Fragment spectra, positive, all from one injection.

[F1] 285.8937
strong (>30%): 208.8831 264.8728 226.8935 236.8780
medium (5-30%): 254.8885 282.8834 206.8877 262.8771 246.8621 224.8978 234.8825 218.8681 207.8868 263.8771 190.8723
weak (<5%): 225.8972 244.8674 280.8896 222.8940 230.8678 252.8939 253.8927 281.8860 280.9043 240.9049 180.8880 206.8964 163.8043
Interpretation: Reads as inorganic or metal-containing ion. It comes off at 508 s.

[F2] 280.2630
strong (>30%): 69.0706 [C5H9+] 90.9771 83.0861 [C6H11+] 81.0705 [C6H9+] 97.1017 [C7H13+] 95.0860 [C7H11+] 109.1015 [C8H13+] 57.0707 [C4H9+] 55.0550 [C4H7+] 240.2688 247.2417 149.1324 [C11H17+]
medium (5-30%): 121.1014 [C9H13+] 245.2258 97.0651 [C6H9O+] 265.2526 100.0762 [C5H10NO+] 135.1168 [C10H15+] 137.1328 [C10H17+] 71.0862 [C5H11+] 111.1172 [C8H15+] 114.0917 [C6H12NO+] 107.0859 [C8H11+] 93.0703 [C7H9+] 123.1168 [C9H15+] 119.0859 [C9H11+] 60.0452 [C2H6NO+] 111.0808 [C7H11O+] 67.0549 [C5H7+] 85.1017 [C6H13+] 280.2632 [precursor] 163.1483 [C12H19+] 133.1014 [C10H13+] 179.1792 [C13H23+] 263.2360 86.0606 [C4H8NO+]
Interpretation: Tentatively the lipid FA 18:2 amide (C18H33NO, [M+H]+). It comes off at 417 s.

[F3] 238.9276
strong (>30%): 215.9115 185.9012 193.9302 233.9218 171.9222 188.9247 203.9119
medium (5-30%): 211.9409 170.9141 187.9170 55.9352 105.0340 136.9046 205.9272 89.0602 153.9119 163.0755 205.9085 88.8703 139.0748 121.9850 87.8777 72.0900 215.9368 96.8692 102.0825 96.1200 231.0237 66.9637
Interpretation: Reads as inorganic or metal-containing ion. It comes off at 595 s.

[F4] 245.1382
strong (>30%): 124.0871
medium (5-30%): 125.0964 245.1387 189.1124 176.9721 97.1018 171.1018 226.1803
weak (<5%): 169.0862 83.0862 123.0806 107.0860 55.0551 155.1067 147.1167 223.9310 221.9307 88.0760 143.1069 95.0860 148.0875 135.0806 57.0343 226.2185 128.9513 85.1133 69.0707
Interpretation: Best ion formula, uncertain: C12H21O5+. The call may need more than this one scan. It comes off at 240 s.

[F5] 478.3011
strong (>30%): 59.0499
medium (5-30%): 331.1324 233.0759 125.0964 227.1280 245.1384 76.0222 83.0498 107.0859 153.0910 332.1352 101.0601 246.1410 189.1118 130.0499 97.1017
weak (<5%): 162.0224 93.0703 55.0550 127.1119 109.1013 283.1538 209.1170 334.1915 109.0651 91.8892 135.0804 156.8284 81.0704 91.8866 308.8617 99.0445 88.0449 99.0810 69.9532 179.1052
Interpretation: Small ions: 130.0499 C5H8NO3+, 125.0964 C8H13O+, 107.0859 C8H11+, 101.0601 C5H9O2+, 97.1017 C7H13+, 83.0498 C5H7O+. It comes off at 239 s.

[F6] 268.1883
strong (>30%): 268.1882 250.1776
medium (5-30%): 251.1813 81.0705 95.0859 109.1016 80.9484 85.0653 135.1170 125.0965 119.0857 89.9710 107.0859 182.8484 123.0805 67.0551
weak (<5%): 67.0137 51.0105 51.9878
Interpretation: Neutral losses: H2O to 250.1776. Small ions: 85.0653 C5H9O+. It comes off at 247 s.

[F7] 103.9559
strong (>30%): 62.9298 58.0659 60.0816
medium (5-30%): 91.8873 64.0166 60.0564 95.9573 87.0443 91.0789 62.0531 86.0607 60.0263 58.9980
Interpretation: Unassigned. It comes off at 389 s.

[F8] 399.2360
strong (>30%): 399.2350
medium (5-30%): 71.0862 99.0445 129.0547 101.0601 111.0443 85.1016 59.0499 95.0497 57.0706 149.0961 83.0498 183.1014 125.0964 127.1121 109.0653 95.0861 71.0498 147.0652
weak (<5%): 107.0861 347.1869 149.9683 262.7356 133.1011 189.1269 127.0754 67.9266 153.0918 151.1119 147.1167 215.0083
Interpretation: Small ions: 153.0918 C9H13O2+, 151.1119 C10H15O+, 133.1011 C10H13+, 129.0547 C6H9O3+, 127.1121 C8H15O+, 127.0754 C7H11O2+, 125.0964 C8H13O+, 111.0443 C6H7O2+, 109.0653 C7H9O+, 107.0861 C8H11+, 101.0601 C5H9O2+, 99.0445 C5H7O2+, 95.0861 C7H11+, 95.0497 C6H7O+, 85.1016 C6H13+, 83.0498 C5H7O+, 71.0498 C4H7O+. It comes off at 222 s.

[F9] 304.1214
strong (>30%): 190.0168 [C6H8NO4S+]
medium (5-30%): 132.0115 [C4H6NO2S+] 162.0220 [C5H8NO3S+] 258.1158 [C12H20NO3S+ (CH2O2 lost)] 144.0114 [C5H6NO2S+] 88.0221 [C3H6NS+] 160.0426 [C6H10NO2S+] 191.0204 304.1211 [precursor] 90.9772 134.0272 [C4H8NO2S+]
weak (<5%): 100.0220 [C4H6NS+] 148.0604 [C5H10NO4+] 99.0809 130.0500 117.0007 71.0862 251.2004 192.0129 253.8809 146.0272 86.0064 165.1274 269.2114
Interpretation: Ion C13H22NO5S+, likely [M+H]+ of C13H21NO5S; structure open. Class: Carboxylic acids and derivatives. It comes off at 222 s.
Candidates for C13H21NO5S [M+H]+, with the chance of each: CCCCCC(=O)CC(C(=O)O)N1CSCC1C(=O)O (in silico) (0.12) | something else (0.88)

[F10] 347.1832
strong (>30%): 347.1830 [precursor] 155.1066 [C9H15O2+] 173.1173 [C9H17O3+]
medium (5-30%): 109.1016 [C8H13+] 195.1379 [C12H19O2+] 81.0705 [C6H9+] 67.0550 [C5H7+] 149.1326 [C11H17+] 213.1488 [C12H21O3+] 93.0704 [C7H9+] 95.0860 [C7H11+] 159.1168 [C12H15+] 80.9484 107.0858 [C8H11+] 137.0964 [C9H13O+] 90.9772 119.0858 [C9H11+] 111.0809 [C7H11O+] 133.1013 [C10H13+] 131.0857 [C10H11+] 83.0861 [C6H11+] 295.2266 91.0549 [C7H7+]
weak (<5%): 277.2152 79.0548 [C6H7+] 99.0811 [C6H11O+] 177.1272 [C12H17O+] 165.1060 105.0338 [C7H5O+] 123.1169 [C9H15+] 161.1329 [C12H17+] 139.1124 [C9H15O+] 318.9194 71.0862 [C5H11+] 338.7947 125.0599 [C7H9O2+]
Interpretation: Best ion formula, uncertain: C18H28NaO5+. It comes off at 255 s.

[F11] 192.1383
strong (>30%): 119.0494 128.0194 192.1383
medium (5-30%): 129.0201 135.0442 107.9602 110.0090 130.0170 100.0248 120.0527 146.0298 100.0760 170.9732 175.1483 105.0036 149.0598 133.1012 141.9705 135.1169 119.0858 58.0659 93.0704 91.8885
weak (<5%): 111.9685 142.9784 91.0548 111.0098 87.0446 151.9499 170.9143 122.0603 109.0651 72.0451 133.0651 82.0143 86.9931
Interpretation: Composition C12H18NO+; not identified further. It comes off at 241 s.

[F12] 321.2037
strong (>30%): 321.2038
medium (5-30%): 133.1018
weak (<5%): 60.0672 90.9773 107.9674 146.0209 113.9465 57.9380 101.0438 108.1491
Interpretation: Composition C17H30NaO4+; not identified further. This ion alone may not settle the call. It comes off at 294 s.

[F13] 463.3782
strong (>30%): 95.0860 [C7H11+] 81.0705 [C6H9+] 69.0706 [C5H9+] 149.1327 [C11H17+] 147.1167 [C11H15+] 107.0859 [C8H11+] 57.0707 [C4H9+] 71.0863 [C5H11+] 109.1016 [C8H13+] 343.3363 [C25H43+] 121.1014 [C9H13+] 105.0702 [C8H9+] 145.1013 [C11H13+] 159.1168 [C12H15+] 445.3670 133.1014 [C10H13+] 85.1018 [C6H13+] 191.1069 [C12H15O2+] 163.1479 [C12H19+] 123.1169 [C9H15+] 135.1169 [C10H15+] 427.3575 [C29H47O2+ (2 H2O lost)] 83.0862 [C6H11+] 97.1017 [C7H13+] 119.0857 [C9H11+] 189.1638 [C14H21+]
medium (5-30%): 93.0704 [C7H9+] 161.1326 [C12H17+] 131.0857 [C10H11+] 165.0912 [C10H13O2+] 155.0704 [C8H11O3+] 344.3398 137.1327 [C10H17+] 219.1377 [C14H19O2+] 173.1319 203.1796 [C15H23+]
Interpretation: Ion C29H51O4+, likely [M+H]+ of C29H50O4; structure open. It comes off at 430 s.
Candidates for C29H50O4 [M+H]+, with the chance of each: CCC(CCC(C)C1CCC2C3COC(=O)C4CC(O)C(O)CC4(C)C3CCC12C)C(C)C (0.18) | something else (0.82)

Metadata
Source: Homo sapiens
Mass spectrometer: Q Exactive
Study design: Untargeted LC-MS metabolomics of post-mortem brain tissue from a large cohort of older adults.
Material: brain tissue
Dataset: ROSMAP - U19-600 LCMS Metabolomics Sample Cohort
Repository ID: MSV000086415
